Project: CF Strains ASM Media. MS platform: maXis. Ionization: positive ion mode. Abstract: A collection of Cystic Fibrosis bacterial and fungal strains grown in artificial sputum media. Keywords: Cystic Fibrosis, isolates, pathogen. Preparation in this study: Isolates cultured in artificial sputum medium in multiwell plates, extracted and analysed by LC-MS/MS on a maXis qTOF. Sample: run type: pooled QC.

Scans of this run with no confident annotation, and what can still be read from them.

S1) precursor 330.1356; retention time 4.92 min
strong (>30%): 284.0938 [C16H14NO4+ (C2H6O lost)]
medium (5-30%): 106.0624 132.0446 [C8H6NO+ (C10H14O4 lost)] 139.9275 144.0990 156.0585 166.0702 [C5H12NO5+ (C13H8 lost)] 186.0987 198.0985 199.0930 200.1114 225.1247 228.1142 231.0689 240.0583 257.0970 282.0742 [C16H12NO4+ (C2H8O lost)] 285.0956 286.0982 299.7886 300.0950 303.1034
Result: Ion C18H20NO5+, likely [M+H]+ of C18H19NO5; structure open. This scan alone may not settle the call. Estimated probability 0.75.

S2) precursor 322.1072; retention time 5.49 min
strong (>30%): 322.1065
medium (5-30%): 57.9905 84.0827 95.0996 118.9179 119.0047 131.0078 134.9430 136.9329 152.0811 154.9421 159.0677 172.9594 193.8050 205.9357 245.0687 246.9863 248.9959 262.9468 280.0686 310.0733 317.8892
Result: Ion formula C17H17NNaO4+; adduct and structure open. This ion alone may not settle the call.

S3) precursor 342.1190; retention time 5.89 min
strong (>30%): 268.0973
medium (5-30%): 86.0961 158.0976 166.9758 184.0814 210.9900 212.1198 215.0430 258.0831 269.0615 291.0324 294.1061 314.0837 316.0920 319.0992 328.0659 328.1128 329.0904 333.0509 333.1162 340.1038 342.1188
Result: By mass alone: 158.0976 C11H12N+, 86.0961 C5H12N+. No formula scored well. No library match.

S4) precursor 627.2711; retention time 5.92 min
strong (>30%): 268.0990 313.1324 [C21H17N2O+] 314.1378
medium (5-30%): 181.0061 254.0781 269.1001 285.1086 [C12H17N2O6+] 286.1395 310.1784 [C20H24NO2+] 314.2035 315.1421 336.1245 [C20H18NO4+] 337.1188 [C19H17N2O4+] 439.0828 [C26H15O7+ (C10H24N2O lost)] 508.1630 538.0159 623.2524
weak (<5%): 268.0352 333.1087 [C16H17N2O6+] 390.1168 [C19H20NO8+] 397.9810 408.0691 [C21H14NO8+]
Result: Best ion formula, uncertain: C36H39N2O8+. Estimated probability 0.54.
Possible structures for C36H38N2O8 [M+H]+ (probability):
  CCOC(=O)C(C1=NCCCCC1)=C(O)c1ccccc1C(=O)N1CCCCC=C1C(C(=O)OCC)=C1OC(=O)c2ccccc21, p=13%
  CCOC(=O)C(C1=CCCCCN1C(=O)c1ccccc1C(=O)C(C(=O)OCC)C1=NCCCCC1)=C1OC(=O)c2ccccc21, p=7%
  something else, p=80%

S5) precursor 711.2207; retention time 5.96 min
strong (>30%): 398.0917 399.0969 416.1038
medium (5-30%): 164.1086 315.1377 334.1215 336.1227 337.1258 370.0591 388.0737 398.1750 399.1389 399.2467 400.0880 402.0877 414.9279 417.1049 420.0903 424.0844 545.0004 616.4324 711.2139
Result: Formula candidates: C26H39N4O19+ 0.15. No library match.

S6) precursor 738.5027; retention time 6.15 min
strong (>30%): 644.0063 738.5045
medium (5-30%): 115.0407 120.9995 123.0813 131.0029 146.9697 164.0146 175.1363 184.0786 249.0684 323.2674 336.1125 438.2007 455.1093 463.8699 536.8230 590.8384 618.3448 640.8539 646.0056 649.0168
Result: Best ion formula, uncertain: C41H73NO8P+. This scan alone may not settle the call.

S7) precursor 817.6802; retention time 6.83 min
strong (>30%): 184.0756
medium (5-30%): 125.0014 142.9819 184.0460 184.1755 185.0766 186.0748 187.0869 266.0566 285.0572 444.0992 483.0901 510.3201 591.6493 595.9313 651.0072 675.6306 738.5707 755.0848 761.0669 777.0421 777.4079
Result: Likely the lipid PC O-38:2 (C46H90NO7P, [M+NH4]+).

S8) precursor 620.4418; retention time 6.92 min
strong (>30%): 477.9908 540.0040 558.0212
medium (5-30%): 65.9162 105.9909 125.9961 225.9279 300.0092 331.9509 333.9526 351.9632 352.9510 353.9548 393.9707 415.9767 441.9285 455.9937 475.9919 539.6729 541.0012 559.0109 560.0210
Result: Best ion formula, uncertain: C32H62NO10+. This scan alone may not settle the call. Much of the strong signal is not assigned to this ion.

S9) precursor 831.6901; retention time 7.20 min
strong (>30%): 184.0753 [C12H10NO+]
medium (5-30%): 86.0942 104.9292 166.9782 175.1334 [C9H19O3+] 185.0779 215.0836 [C10H16O3P+] 347.2266 351.3652 [C24H47O+] 384.3976 393.2836 432.6873 463.7151 502.3051 506.0097 507.8223 577.2523 648.5855 652.6113 656.9807 680.1761 688.6371 [C41H87NO4P+ (C6H9NO3 lost)]
Result: Best ion formula, uncertain: C47H96N2O7P+. This scan alone may not settle the call. Estimated probability 0.72.

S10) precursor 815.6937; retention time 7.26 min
strong (>30%): 184.0754 [C12H10NO+]
medium (5-30%): 80.0420 86.0960 [C5H12N+] 142.9463 185.0784 186.0715 190.0459 [C3H13NO6P+] 208.0003 [C5H7NO6P+] 269.0122 307.8963 308.2975 [C20H38NO+] 320.8517 367.2119 551.4932 553.9841 627.5420 633.3867 633.5849 634.5779 674.6245 675.6224 799.6674 [C46H92N2O6P+ (CH4 lost)]
Result: Tentatively the lipid SM 42:1;O2 (C47H95N2O6P, [M+H]+). This scan alone may not settle the call. Estimated probability 0.67.

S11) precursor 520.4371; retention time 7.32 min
strong (>30%): 242.2862 [C16H36N+]
medium (5-30%): 85.1001 [C6H13+] 93.0367 113.0610 [C6H9O2+] 127.1477 [C9H19+] 148.8964 149.0252 176.9638 186.0065 209.9631 243.2870 245.0905 272.8601 297.0688 301.1378 302.1404 421.1707 442.8813 459.0738 471.8493 503.1252 517.3463
Result: Best ion formula, uncertain: C32H58NO4+. Estimated probability 0.54.

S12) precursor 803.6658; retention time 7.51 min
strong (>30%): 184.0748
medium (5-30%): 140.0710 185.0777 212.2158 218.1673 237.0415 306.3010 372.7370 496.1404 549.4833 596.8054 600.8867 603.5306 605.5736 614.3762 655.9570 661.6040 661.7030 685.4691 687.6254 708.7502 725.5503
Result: Ion formula C45H92N2O7P+; adduct and structure open. This scan alone may not settle the call.

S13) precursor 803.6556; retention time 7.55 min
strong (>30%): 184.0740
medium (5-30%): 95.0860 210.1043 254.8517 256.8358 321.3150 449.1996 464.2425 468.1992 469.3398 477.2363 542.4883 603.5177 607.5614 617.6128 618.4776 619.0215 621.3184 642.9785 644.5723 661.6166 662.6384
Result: Losses from the precursor: C2H8NO4P to 662.6384. By mass alone: 95.0860 C7H11+. No formula scored well. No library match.

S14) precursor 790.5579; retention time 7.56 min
strong (>30%): 184.0741 [C5H15NO4P+]
medium (5-30%): 86.1004 117.0868 125.0806 135.0169 135.0770 138.9089 149.0080 [C4H5O6+] 185.0763 186.0824 214.9117 233.1738 [C12H25O4+] 324.8845 341.3070 [C21H41O3+] 352.2975 362.2314 [C21H32NO4+] 458.2650 [C23H41NO6P+] 605.5496 [C39H73O4+ (C3H8NO6P lost)] 647.6039 648.6114 753.3876 775.5917
Result: Best ion formula, uncertain: C42H81NO10P+. Likely class: Glycerophospholipids. Estimated probability 0.81.

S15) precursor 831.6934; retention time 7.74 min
strong (>30%): 184.0754 [C12H10NO+]
medium (5-30%): 75.0331 83.0869 [C6H11+] 125.0007 [C2H6O4P+] 165.1188 183.8253 185.0813 194.2012 264.2801 267.2712 307.2797 332.9820 341.0944 408.7283 460.9247 633.5679 688.6188 689.6397 756.5453 773.5093 774.5244 831.6841
Result: Ion C47H96N2O7P+, likely [M+NH4]+ of C47H92NO7P; structure open. Estimated probability 0.74.

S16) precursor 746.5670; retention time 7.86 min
strong (>30%): 184.0757 [C12H10NO+]
medium (5-30%): 86.0979 95.0881 111.0851 112.1183 119.0872 125.1341 135.1164 [C10H15+] 185.0712 249.2566 [C18H33+] 257.2662 308.2945 [C20H38NO+] 310.3187 337.2760 509.4502 561.3030 575.4954 603.5375 [C39H71O4+ (C2H10NO4P lost)] 604.5358 605.5497 [C39H73O4+ (C2H8NO4P lost)] 685.4462 727.5496
Result: Best ion formula, uncertain: C41H81NO8P+. Likely class: Glycerophospholipids. Estimated probability 0.81.

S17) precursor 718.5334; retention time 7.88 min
strong (>30%): 184.0740 [C5H15NO4P+] 575.5075 [C37H67O4+ (C2H10NO4P lost)] 577.5153 [C37H69O4+ (C2H8NO4P lost)]
medium (5-30%): 95.0867 [C7H11+] 109.1035 111.1164 [C8H15+] 113.1371 127.1478 [C9H19+] 135.1186 185.0708 239.2380 [C16H31O+] 263.2402 282.2769 [C18H36NO+] 313.2726 [C19H37O3+] 339.3085 395.3165 [C24H43O4+] 576.5107 [C33H71NO4P+ (C6H6O4 lost)] 578.5223 579.5252 580.5173 653.5512 702.1455
Result: Best ion formula, uncertain: C39H77NO8P+. Likely class: Glycerophospholipids. Estimated probability 0.74.

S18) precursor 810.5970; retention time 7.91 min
strong (>30%): 184.0756 [C12H10NO+]
medium (5-30%): 184.1218 184.1433 185.0807 198.8604 203.1752 217.0853 282.2921 284.1956 341.3108 407.8765 442.4842 562.5279 [C33H73NO3P+] 575.4916 625.5076 629.5660 648.5049 651.5305 673.6084 688.2358 750.6024 755.1075
Result: Likely the lipid PC 38:4 (C46H84NO8P, [M+H]+). Estimated probability 0.79.

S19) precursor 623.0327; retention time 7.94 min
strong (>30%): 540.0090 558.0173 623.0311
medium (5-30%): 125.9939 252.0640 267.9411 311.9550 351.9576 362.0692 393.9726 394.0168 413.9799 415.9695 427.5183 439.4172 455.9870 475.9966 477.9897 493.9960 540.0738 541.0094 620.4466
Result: No formula scored well. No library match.

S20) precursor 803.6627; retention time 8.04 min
strong (>30%): 184.0754 [C12H10NO+]
medium (5-30%): 85.0993 135.1210 146.9937 184.1165 185.0794 186.0772 362.1901 429.0320 442.2628 478.3490 507.3347 566.4103 605.5442 659.6054 661.6324 [C39H86N2O3P+ (C6H6O4 lost)] 662.6083 [C42H80NO4+ (C3H12NO3P lost)] 674.6152 689.6362 725.5992 726.1830 803.6666 [C45H92N2O7P+ precursor]
Result: Likely the lipid SM 40:1;O3 (C45H91N2O7P, [M+H]+). Estimated probability 0.74.

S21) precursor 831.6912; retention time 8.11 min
strong (>30%): 184.0753 [C12H10NO+]
medium (5-30%): 86.0942 184.1109 185.0806 186.0868 256.9632 264.2631 305.1019 309.3002 343.1972 [C13H32N2O6P+] 410.3087 429.2622 594.7531 631.6080 [C42H79O3+] 650.5208 657.7044 [C45H89N2+ (C2H7O7P lost)] 689.6276 831.6996 [C47H96N2O7P+ precursor]
weak (<5%): 138.0550 [C7H8NO2+] 138.9557 566.4239 691.6272
Result: Best ion formula, uncertain: C47H96N2O7P+. Estimated probability 0.57.

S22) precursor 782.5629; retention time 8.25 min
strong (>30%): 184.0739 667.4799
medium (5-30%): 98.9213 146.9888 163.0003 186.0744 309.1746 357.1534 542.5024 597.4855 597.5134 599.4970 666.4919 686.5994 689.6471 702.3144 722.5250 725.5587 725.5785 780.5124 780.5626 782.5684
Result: Best ion formula, uncertain: C44H81NO8P+. This scan alone may not settle the call.
